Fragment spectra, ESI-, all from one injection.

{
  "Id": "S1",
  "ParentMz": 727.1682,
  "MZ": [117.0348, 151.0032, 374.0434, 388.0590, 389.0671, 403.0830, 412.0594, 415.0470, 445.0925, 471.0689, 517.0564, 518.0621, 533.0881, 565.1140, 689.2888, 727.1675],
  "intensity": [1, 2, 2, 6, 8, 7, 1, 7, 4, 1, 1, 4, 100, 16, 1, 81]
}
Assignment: C38H31O15-; most likely C38H32O15 as [M-H]-. No structure assigned. (p = 0.79). Collision energy 27.5.
Peaks:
389.0671 = C22H13O7-
403.0830 = C23H15O7-
445.0925 = C25H17O8-
533.0881 = C31H17O9-
565.1140 = C32H21O10-
727.1675 = C38H31O15- precursor

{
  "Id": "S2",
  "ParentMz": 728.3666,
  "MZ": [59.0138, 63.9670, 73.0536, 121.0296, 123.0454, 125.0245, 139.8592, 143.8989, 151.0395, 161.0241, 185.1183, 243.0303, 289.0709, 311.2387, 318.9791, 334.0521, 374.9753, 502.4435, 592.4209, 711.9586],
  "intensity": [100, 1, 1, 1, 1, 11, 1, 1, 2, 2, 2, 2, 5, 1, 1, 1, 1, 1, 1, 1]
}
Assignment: Small ions: 125.0245 C6H5O3-, 59.0138 C2H3O2-. Formula: undetermined. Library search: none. Collision energy 27.5.

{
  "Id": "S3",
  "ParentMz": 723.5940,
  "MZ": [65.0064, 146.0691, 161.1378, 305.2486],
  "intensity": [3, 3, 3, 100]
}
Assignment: Tentative composition C47H79O5-. Collision energy 27.5.
Peaks:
305.2486 = C20H33O2-

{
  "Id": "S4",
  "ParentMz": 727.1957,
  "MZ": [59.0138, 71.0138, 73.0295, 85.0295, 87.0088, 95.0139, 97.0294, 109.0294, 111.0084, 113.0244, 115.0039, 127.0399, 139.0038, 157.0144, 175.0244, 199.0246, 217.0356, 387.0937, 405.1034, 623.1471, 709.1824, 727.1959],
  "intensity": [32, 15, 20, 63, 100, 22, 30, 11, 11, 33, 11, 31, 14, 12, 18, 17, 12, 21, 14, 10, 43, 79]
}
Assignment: C28H39O22-; most likely C28H40O22 as [M-H]-. No structure assigned. (p = 0.75). Collision energy 27.5.
Peaks:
59.0138 = C2H3O2-
71.0138 = C3H3O2-
73.0295 = C3H5O2-
85.0295 = C4H5O2-
87.0088 = C3H3O3-
95.0139 = C5H3O2-
97.0294 = C5H5O2-
109.0294 = C6H5O2-
111.0084 = C5H3O3-
113.0244 = C5H5O3-
115.0039 = C4H3O4-
127.0399 = C6H7O3-
157.0144 = C6H5O5-
175.0244 = C6H7O6-
199.0246 = C8H7O6-
217.0356 = C8H9O7-
387.0937 = C16H19O11-
405.1034 = C16H21O12-
623.1471 = C24H31O19-
709.1824 = C28H37O21- (H2O lost)
727.1959 = C28H39O22- precursor

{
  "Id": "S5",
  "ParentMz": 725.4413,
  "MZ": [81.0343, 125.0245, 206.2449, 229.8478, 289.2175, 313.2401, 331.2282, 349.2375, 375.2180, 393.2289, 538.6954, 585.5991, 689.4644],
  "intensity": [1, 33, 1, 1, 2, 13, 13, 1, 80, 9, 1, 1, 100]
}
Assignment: Losses from the precursor: HCl to 689.4644. Small ions: 125.0245 C6H5O3-. Formula: undetermined. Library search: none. Collision energy 27.5.

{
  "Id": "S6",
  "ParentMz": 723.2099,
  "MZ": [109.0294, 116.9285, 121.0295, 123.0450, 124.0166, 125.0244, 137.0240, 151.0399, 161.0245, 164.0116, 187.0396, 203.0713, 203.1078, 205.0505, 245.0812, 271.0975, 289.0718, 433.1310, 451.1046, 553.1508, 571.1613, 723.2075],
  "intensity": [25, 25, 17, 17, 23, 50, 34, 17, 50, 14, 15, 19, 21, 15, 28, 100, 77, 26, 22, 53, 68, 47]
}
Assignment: Candidate ion formulas, none certain: C40H35O13- (88% of fragment height); C41H31N4O9- (92% of fragment height). If right, neutral C40H36O13, [M-H]-. If C40H35O13-: main product ions: 571.1613 C32H27O10-, 553.1508 C32H25O9-, 451.1046 C24H19O9-, 433.1310 C25H21O7-, 289.0718 C15H13O6-, 271.0975 C16H15O4-, 245.0812 C14H13O4-, 205.0505 C11H9O4-, 203.1078 C13H15O2-, 203.0713 C12H11O3-, 187.0396 C11H7O3-, 161.0245 C9H5O3-, 151.0399 C8H7O3-, 137.0240 C7H5O3-, 125.0244 C6H5O3-, 123.0450 C7H7O2-, 121.0295 C7H5O2-, 109.0294 C6H5O2-. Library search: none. Collision energy 27.5.

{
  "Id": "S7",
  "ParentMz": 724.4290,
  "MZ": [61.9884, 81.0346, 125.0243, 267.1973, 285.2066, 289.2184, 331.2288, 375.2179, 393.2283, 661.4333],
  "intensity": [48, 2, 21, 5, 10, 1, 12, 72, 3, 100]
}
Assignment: Candidate ion formulas, none certain: C38H62NO12- (100% of fragment height). If C38H62NO12-: assigned ions: 375.2179 C22H31O5-, 331.2288 C21H31O3-, 285.2066 C16H29O4-, 267.1973 C16H27O3-, 125.0243 C6H5O3-. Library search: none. Collision energy 27.5.

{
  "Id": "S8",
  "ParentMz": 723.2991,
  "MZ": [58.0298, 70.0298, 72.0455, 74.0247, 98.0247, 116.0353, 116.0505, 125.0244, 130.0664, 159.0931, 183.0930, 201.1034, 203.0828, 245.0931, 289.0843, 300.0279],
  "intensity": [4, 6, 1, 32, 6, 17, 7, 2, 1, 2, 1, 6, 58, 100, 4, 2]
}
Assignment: Small ions: 116.0505 C8H6N-, 116.0353 C4H6NO3-, 98.0247 C4H4NO2-, 74.0247 C2H4NO2-, 70.0298 C3H4NO-. Possible markers: 74.0247 (glycinate). Candidate ion formulas, none certain: C34H47N2O15- (96% of fragment height). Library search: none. Collision energy 27.5.

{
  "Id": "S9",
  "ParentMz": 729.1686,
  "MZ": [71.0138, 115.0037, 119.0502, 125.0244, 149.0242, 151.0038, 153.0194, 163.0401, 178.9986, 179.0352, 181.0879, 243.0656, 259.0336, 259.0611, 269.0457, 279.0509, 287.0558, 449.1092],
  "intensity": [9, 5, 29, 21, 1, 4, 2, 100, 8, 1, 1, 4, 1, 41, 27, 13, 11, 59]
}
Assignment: Candidate ion formulas, none certain: C34H33O18- (93% of fragment height). If right, neutral C34H34O18, [M-H]-. If C34H33O18-: assigned ions: 449.1092 C21H21O11-, 287.0558 C15H11O6-, 279.0509 C13H11O7-, 269.0457 C15H9O5-, 259.0611 C14H11O5-, 243.0656 C14H11O4-, 163.0401 C9H7O3-, 125.0244 C6H5O3-, 119.0502 C8H7O-, 115.0037 C4H3O4-, 71.0138 C3H3O2-. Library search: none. Collision energy 27.5.

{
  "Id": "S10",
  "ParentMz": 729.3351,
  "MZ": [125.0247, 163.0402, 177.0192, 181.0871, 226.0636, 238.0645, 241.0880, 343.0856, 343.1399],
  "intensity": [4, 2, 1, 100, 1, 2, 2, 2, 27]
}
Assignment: Candidate ion formulas, none certain: C35H53O16- (94% of fragment height). If right, neutral C35H54O16, [M-H]-. If C35H53O16-: peaks explained: 343.1399 C16H23O8-, 181.0871 C10H13O3-. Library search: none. Collision energy 27.5.

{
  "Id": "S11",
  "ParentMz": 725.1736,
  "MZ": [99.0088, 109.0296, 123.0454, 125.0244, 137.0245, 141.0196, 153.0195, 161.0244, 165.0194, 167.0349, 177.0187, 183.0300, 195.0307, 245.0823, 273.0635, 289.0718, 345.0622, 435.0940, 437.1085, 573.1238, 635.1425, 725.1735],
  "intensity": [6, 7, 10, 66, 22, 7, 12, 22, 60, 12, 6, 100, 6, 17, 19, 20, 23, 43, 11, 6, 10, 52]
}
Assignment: Tentative composition C35H33O17-. (p = 0.81). Collision energy 27.5.
Peaks:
99.0088 = C4H3O3-
109.0296 = C6H5O2-
123.0454 = C7H7O2-
125.0244 = C6H5O3-
137.0245 = C7H5O3-
141.0196 = C6H5O4-
153.0195 = C7H5O4-
161.0244 = C9H5O3-
165.0194 = C8H5O4-
167.0349 = C8H7O4-
177.0187 = C9H5O4-
183.0300 = C8H7O5-
195.0307 = C9H7O5-
245.0823 = C14H13O4-
289.0718 = C15H13O6-
345.0622 = C17H13O8-
435.0940 = C20H19O11-
437.1085 = C20H21O11-
573.1238 = C27H25O14-
635.1425 = C32H27O14- (C3H6O3 lost)
725.1735 = C35H33O17- precursor

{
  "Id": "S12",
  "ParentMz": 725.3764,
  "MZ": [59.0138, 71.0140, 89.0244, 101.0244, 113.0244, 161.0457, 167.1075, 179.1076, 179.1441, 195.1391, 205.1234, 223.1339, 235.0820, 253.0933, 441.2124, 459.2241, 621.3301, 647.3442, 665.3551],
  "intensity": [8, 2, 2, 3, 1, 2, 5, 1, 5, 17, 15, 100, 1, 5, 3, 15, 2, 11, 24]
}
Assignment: Losses from the precursor: C2H4O2 to 665.3551. Candidate ion formulas, none certain: C37H57O14- (100% of fragment height). If C37H57O14-: fragments: 665.3551 C35H53O12-, 647.3442 C35H51O11-, 459.2241 C22H35O10-, 253.0933 C9H17O8-, 223.1339 C13H19O3-, 205.1234 C13H17O2-, 195.1391 C12H19O2-, 179.1441 C12H19O-, 167.1075 C10H15O2-, 59.0138 C2H3O2-. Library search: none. Collision energy 27.5.

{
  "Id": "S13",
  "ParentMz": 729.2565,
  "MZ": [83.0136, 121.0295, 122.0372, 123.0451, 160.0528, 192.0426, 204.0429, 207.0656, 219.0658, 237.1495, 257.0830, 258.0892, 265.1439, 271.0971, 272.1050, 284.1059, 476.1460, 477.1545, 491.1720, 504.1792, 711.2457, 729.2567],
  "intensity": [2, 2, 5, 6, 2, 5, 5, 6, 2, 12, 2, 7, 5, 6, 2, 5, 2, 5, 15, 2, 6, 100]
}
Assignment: Tentative composition C40H41O13-. (p = 0.60). Collision energy 27.5.
Peaks:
83.0136 = C4H3O2-
121.0295 = C7H5O2-
122.0372 = C7H6O2-•
123.0451 = C7H7O2-
160.0528 = C10H8O2-•
192.0426 = C10H8O4-•
204.0429 = C11H8O4-•
207.0656 = C11H11O4-
219.0658 = C12H11O4-
237.1495 = C14H21O3-
257.0830 = C15H13O4-
258.0892 = C15H14O4-•
265.1439 = C15H21O4-
271.0971 = C16H15O4-
272.1050 = C16H16O4-•
284.1059 = C17H16O4-•
477.1545 = C27H25O8-
491.1720 = C28H27O8-
504.1792 = C29H28O8-•
711.2457 = C40H39O12- (H2O lost)
729.2567 = C40H41O13- precursor

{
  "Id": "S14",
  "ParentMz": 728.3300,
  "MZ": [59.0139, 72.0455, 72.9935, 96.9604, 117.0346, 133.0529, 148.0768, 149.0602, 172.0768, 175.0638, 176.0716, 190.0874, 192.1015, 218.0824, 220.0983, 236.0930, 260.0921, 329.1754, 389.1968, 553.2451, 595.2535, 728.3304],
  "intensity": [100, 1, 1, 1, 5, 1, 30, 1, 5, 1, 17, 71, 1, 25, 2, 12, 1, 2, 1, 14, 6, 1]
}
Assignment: Small ions: 59.0139 C2H3O2-. Formula: undetermined. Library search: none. Collision energy 27.5.

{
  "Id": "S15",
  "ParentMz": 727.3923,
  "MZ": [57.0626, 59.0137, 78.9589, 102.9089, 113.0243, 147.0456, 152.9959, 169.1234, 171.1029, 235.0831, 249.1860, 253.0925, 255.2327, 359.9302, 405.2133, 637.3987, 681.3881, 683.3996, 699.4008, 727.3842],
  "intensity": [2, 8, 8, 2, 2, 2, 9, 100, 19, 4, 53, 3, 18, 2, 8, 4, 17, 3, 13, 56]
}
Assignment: Losses from the precursor: CH2O2 to 681.3881. Small ions: 171.1029 C9H15O3-, 169.1234 C10H17O2-, 59.0137 C2H3O2-. Formula: undetermined. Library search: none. Collision energy 27.5.

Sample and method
Study organism: Taxus wallichiana var. chinensis
Instrument: Q Exactive
Data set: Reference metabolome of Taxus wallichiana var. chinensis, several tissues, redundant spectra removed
